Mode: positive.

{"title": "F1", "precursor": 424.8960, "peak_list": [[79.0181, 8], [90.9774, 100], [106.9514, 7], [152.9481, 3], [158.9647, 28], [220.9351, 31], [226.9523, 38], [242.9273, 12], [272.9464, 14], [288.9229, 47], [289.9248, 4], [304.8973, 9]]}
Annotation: Reads as inorganic or metal-containing ion.

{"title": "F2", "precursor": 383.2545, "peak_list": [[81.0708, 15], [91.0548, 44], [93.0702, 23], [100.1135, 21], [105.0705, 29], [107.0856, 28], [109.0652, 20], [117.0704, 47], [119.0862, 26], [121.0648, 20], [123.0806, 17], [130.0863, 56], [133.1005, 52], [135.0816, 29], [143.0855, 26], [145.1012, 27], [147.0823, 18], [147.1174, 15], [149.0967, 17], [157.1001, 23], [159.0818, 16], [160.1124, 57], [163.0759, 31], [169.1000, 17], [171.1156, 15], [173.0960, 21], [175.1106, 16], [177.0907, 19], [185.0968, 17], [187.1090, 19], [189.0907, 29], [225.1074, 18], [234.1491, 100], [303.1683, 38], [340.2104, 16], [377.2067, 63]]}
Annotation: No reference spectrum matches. No formula scored well. Small ions: 160.1124 C11H14N+, 147.1174 C11H15+, 145.1012 C11H13+, 143.0855 C11H11+, 135.0816 C9H11O+, 119.0862 C9H11+, 117.0704 C9H9+, 107.0856 C8H11+, 105.0705 C8H9+, 93.0702 C7H9+, 91.0548 C7H7+, 81.0708 C6H9+. Often a marker: 91.0548 (benzyl or tropylium); isomers are possible.

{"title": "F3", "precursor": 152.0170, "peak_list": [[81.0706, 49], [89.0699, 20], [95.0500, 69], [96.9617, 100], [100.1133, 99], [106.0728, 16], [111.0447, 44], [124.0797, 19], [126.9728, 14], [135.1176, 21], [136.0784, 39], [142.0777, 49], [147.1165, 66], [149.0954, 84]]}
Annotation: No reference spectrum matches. No formula scored well.
